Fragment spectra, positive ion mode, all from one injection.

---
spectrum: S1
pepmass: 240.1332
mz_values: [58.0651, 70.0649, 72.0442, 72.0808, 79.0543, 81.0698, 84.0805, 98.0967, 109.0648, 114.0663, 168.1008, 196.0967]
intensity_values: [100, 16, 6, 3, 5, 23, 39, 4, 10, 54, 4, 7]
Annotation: Formula candidates: C11H18N3O3+ (score 0.76, explains 89%). Top candidate: [M+H]+ of C11H17N3O3. Under C11H18N3O3+: peaks explained: 196.0967 C10H14NO3+, 114.0663 C4H8N3O+, 109.0648 C7H9O+, 98.0967 C6H12N+, 84.0805 C5H10N+, 81.0698 C6H9+, 79.0543 C6H7+, 72.0442 C3H6NO+, 70.0649 C4H8N+, 58.0651 C3H8N+. Retention 1.1 min.

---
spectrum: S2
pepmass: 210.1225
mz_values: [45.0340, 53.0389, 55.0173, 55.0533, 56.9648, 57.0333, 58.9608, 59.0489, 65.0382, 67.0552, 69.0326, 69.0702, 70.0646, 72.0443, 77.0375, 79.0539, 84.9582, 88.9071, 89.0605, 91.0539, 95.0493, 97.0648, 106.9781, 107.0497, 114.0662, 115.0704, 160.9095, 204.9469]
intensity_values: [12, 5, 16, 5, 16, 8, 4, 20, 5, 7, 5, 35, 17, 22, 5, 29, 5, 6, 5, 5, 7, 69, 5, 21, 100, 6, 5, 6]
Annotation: Ion formula probably C10H16N3O2+. Retention 1.7 min.
Peaks: 45.0340: C2H5O+ (C8H11N3O lost) | 53.0389: C4H5+ (C6H11N3O2 lost) | 55.0173: C3H3O+ (C7H13N3O lost) | 57.0333: C3H5O+ (C7H11N3O lost) | 59.0489: C3H7O+ (C7H9N3O lost) | 65.0382: C5H5+ (C5H11N3O2 lost) | 67.0552: C5H7+ (C5H9N3O2 lost) | 69.0702: C5H9+ (C5H7N3O2 lost) | 70.0646: C4H8N+ (C6H8N2O2 lost) | 72.0443: C3H6NO+ (C7H10N2O lost) | 79.0539: C6H7+ (C4H9N3O2 lost) | 91.0539: C7H7+ (C3H9N3O2 lost) | 95.0493: C6H7O+ (C4H9N3O lost) | 97.0648: C6H9O+ (C4H7N3O lost) | 107.0497: C7H7O+ (C3H9N3O lost) | 114.0662: C4H8N3O+ (C6H8O lost)

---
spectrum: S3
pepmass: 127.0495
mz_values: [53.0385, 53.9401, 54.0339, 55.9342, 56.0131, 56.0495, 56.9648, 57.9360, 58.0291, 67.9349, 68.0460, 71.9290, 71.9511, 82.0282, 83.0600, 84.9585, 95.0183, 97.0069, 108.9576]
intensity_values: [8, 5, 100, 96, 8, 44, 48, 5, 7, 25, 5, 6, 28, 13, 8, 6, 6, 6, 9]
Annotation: Ion C5H7N2O2+, likely [M+H]+ of C5H6N2O2; structure open. Some main peaks are unassigned, so the spectrum may be mixed. Retention 1.3 min.

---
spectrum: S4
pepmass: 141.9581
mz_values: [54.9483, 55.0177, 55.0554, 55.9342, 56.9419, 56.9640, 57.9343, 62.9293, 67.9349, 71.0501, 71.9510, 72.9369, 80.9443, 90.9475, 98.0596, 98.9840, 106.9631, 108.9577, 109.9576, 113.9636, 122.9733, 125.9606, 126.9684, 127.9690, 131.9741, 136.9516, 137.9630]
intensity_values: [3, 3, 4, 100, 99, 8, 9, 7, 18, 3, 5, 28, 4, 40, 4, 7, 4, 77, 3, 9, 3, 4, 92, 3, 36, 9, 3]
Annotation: Reads as inorganic or metal-containing ion. Retention 1.4 min.

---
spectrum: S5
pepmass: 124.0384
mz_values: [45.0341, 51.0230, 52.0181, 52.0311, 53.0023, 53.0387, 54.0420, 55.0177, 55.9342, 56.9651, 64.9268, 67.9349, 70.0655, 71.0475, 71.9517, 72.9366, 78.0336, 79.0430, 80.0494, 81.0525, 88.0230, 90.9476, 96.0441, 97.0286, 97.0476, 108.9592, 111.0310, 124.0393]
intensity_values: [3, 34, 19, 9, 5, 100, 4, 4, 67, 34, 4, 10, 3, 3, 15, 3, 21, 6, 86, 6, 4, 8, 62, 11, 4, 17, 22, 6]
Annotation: [M+H]+ of C6H5NO2; best candidate, uncertain: nicotinic acid, O=C(O)c1cccnc1. Retention 0.9 min.
Peaks: 51.0230: C4H3+ (C2H3NO2 lost) | 52.0181: C3H2N+ (C3H4O2 lost) | 53.0023: C3HO+ (C3H5NO lost) | 53.0387: C4H5+ (C2HNO2 lost) | 55.0177: C3H3O+ (C3H3NO lost) | 78.0336: C5H4N+ (CH2O2 lost) | 80.0494: C5H6N+ (CO2 lost) | 96.0441: C5H6NO+ (CO lost) | 97.0286: C5H5O2+ (HCN lost) | 111.0310: C5H5NO2+• | 124.0393: precursor
Possible structures for C6H5NO2 [M+H]+ (probability): nicotinic acid, O=C(O)c1cccnc1 58% | Isonicotinic acid, O=C(O)c1ccncc1 14% | not listed 28%

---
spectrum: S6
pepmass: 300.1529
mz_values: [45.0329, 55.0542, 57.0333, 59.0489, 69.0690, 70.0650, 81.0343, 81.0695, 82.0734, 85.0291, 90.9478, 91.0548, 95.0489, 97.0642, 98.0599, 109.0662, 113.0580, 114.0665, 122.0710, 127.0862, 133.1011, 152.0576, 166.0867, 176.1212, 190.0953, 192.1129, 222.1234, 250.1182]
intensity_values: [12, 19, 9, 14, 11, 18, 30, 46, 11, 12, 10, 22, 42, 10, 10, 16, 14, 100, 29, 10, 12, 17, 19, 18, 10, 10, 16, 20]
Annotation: Ion formula probably C13H22N3O5+. Another ion of the same compound would help confirm this. Retention 1.6 min.
Peaks: 45.0329: C2H5O+ | 55.0542: C4H7+ | 57.0333: C3H5O+ | 59.0489: C3H7O+ | 69.0690: C5H9+ | 70.0650: C4H8N+ | 81.0343: C5H5O+ | 81.0695: C6H9+ | 85.0291: C4H5O2+ | 91.0548: C7H7+ | 95.0489: C6H7O+ | 97.0642: C6H9O+ | 98.0599: C5H8NO+ | 114.0665: C4H8N3O+ (C9H14O4 lost) | 122.0710: C6H8N3+ (C7H14O5 lost) | 127.0862: C6H11N2O+ (C7H11NO4 lost) | 133.1011: C10H13+ (C3H9N3O5 lost) | 152.0576: C7H8N2O2+• | 166.0867: C9H12NO2+ (C4H10N2O3 lost) | 192.1129: C10H14N3O+ (C3H8O4 lost) | 222.1234: C11H16N3O2+ (C2H6O3 lost) | 250.1182: C12H16N3O3+ (CH6O2 lost)

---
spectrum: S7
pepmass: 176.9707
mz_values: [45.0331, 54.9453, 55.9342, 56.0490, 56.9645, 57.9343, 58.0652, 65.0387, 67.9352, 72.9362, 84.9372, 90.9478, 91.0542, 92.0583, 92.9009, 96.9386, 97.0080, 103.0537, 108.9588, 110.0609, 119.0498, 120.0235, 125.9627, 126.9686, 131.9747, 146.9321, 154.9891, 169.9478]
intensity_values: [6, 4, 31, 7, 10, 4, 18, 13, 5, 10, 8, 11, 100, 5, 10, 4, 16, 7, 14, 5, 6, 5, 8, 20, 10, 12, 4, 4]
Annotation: No confident match or formula. Retention 1.5 min.

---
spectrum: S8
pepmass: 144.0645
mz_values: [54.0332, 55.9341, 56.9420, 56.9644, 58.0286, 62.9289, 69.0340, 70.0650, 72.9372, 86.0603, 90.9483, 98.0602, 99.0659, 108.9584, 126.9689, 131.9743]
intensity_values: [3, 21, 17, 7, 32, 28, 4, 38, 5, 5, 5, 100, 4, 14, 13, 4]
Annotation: Ion C6H10NO3+, likely [M+H]+ of C6H9NO3; structure open. Retention 1.3 min.
Peaks: 58.0286: C2H4NO+ (C4H6O2 lost) | 70.0650: C4H8N+ (C2H2O3 lost) | 86.0603: C4H8NO+ (C2H2O2 lost) | 98.0602: C5H8NO+ (CH2O2 lost)

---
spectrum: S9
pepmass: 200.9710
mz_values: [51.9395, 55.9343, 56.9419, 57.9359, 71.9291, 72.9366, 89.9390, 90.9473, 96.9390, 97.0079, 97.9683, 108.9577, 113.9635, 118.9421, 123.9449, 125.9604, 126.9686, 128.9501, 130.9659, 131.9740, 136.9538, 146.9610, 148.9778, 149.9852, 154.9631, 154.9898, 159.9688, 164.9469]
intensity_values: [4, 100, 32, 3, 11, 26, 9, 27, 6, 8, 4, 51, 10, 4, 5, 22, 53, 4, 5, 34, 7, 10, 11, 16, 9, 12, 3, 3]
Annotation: Reads as inorganic or metal-containing ion. Retention 0.3 min.

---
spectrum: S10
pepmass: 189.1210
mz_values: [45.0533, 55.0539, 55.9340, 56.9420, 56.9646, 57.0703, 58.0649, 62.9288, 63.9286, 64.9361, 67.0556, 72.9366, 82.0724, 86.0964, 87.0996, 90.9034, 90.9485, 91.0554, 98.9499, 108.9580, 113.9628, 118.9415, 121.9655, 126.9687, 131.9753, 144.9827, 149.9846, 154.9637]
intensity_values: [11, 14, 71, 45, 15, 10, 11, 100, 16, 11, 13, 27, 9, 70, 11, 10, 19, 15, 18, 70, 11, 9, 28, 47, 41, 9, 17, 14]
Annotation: No annotation. Retention 1.5 min.

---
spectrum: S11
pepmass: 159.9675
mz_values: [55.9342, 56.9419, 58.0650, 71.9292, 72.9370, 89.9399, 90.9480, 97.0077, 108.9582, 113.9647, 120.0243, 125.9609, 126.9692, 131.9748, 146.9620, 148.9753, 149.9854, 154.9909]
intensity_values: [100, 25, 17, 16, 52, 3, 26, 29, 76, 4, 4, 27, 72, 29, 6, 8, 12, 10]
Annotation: Reads as inorganic or metal-containing ion. Retention 1.5 min.

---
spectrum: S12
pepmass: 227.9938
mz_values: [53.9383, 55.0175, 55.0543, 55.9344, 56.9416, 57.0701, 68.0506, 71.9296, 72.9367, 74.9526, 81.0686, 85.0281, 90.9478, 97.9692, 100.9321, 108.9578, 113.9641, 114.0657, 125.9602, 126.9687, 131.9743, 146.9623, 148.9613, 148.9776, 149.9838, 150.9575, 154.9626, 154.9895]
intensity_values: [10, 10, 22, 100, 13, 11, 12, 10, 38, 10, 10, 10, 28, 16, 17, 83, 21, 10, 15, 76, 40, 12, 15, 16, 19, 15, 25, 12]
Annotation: Reads as inorganic or metal-containing ion. Retention 1.7 min.

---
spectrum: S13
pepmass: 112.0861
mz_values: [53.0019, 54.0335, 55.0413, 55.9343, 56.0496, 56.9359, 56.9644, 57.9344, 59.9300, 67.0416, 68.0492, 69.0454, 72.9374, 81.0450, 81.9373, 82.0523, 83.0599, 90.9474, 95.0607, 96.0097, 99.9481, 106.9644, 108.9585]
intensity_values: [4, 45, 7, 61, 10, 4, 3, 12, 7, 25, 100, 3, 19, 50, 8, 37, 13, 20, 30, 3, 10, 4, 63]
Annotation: [M+H]+ of C5H9N3; a weak lead is Histamine, NCCc1c[nH]cn1 or something close to it. Retention 0.7 min.
Peaks: 54.0335: C3H4N+ (C2H6N2 lost) | 56.0496: C3H6N+ (C2H4N2 lost) | 68.0492: C4H6N+ (CH4N2 lost) | 81.0450: C4H5N2+ (CH5N lost) | 83.0599: C4H7N2+ (CH3N lost) | 95.0607: C5H7N2+ (NH3 lost)
Possible structures for C5H9N3 [M+H]+ (probability): Histamine, NCCc1c[nH]cn1 48% | 1,2-dihydropyrazin-2-ylmethanamine, NCC1C=NC=CN1 4% | not listed 48%

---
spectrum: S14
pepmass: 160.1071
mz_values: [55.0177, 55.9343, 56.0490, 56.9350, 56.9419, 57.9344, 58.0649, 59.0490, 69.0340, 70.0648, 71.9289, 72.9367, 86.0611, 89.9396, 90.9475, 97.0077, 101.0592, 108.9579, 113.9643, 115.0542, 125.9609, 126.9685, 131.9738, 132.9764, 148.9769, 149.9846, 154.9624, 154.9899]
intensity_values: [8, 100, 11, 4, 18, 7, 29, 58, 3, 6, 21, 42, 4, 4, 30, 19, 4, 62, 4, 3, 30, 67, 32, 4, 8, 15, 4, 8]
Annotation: Ion formula probably C6H14N3O2+. Some main peaks are unassigned, so the spectrum may be mixed. Retention 1.3 min.

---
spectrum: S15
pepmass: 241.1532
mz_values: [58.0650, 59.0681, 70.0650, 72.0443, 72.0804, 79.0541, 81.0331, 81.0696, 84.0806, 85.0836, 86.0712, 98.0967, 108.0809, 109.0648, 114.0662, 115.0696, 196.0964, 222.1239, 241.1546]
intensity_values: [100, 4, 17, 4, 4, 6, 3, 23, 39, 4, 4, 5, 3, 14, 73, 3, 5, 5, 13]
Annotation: Ion formula probably C12H21N2O3+. Retention 1.0 min.
Peaks: 58.0650: C3H8N+ (C9H13NO3 lost) | 70.0650: C4H8N+ (C8H13NO3 lost) | 72.0443: C3H6NO+ (C9H15NO2 lost) | 72.0804: C4H10N+ (C8H11NO3 lost) | 79.0541: C6H7+ (C6H14N2O3 lost) | 81.0696: C6H9+ (C6H12N2O3 lost) | 84.0806: C5H10N+ (C7H11NO3 lost) | 98.0967: C6H12N+ (C6H9NO3 lost) | 109.0648: C7H9O+ (C5H12N2O2 lost) | 196.0964: C10H14NO3+ (C2H7N lost) | 241.1546: precursor

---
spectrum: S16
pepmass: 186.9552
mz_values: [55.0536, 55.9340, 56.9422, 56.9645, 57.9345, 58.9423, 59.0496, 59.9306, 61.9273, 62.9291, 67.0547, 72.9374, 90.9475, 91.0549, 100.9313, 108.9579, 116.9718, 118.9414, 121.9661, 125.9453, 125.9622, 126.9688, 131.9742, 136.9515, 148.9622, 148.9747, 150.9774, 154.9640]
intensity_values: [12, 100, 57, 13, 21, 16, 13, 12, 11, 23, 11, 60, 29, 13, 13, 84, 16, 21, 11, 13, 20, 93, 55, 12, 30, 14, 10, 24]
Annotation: Reads as inorganic or metal-containing ion. Retention 0.5 min.

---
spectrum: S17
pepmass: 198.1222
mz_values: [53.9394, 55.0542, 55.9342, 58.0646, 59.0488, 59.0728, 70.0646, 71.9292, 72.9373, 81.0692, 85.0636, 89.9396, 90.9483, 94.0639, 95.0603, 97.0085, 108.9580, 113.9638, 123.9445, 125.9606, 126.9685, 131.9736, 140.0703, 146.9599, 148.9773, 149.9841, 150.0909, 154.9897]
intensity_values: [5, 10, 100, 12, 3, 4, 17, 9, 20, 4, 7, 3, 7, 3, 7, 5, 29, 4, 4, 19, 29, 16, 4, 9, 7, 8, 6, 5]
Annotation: Small ions: 95.0603 C5H7N2+, 70.0646 C4H8N+, 58.0646 C3H8N+, 55.0542 C4H7+. Retention 1.6 min.

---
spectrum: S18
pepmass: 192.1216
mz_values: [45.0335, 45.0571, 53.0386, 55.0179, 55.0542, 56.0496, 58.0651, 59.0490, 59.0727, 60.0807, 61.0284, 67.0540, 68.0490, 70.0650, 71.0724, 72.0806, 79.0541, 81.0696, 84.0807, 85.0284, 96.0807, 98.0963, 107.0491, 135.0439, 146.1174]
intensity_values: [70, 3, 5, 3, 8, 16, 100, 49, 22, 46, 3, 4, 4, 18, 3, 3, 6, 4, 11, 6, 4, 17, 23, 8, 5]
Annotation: Ion formula probably C8H18NO4+. This spectrum alone may not be enough to confirm it. Retention 0.8 min.
Peaks: 45.0335: C2H5O+ (C6H13NO3 lost) | 53.0386: C4H5+ (C4H13NO4 lost) | 55.0542: C4H7+ (C4H11NO4 lost) | 56.0496: C3H6N+ (C5H12O4 lost) | 58.0651: C3H8N+ (C5H10O4 lost) | 59.0490: C3H7O+ (C5H11NO3 lost) | 60.0807: C3H10N+ (C5H8O4 lost) | 70.0650: C4H8N+ (C4H10O4 lost) | 79.0541: C6H7+ (C2H11NO4 lost) | 84.0807: C5H10N+ (C3H8O4 lost) | 85.0284: C4H5O2+ (C4H13NO2 lost) | 98.0963: C6H12N+ (C2H6O4 lost) | 107.0491: C7H7O+ (CH11NO3 lost) | 146.1174: C7H16NO2+ (CH2O2 lost)

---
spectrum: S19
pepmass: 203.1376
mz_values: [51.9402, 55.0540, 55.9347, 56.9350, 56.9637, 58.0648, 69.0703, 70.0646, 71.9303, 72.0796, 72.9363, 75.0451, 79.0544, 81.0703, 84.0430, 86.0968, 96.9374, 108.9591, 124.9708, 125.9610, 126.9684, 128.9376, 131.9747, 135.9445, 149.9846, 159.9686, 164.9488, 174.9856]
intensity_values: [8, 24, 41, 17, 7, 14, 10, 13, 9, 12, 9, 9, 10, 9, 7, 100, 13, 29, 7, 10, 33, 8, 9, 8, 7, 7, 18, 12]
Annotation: Ion C9H19N2O3+, likely [M+H]+ of C9H18N2O3; structure open. Some main peaks are unassigned, so the spectrum may be mixed. Retention 1.4 min.

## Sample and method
Species: Scopalina hapalia
Method: UHPLC-HRMS/MS positive mode
Extract: dichloromethane-methanol (1:1) crude extract
Material: marine sponge
Title: Scopalina crude extracts
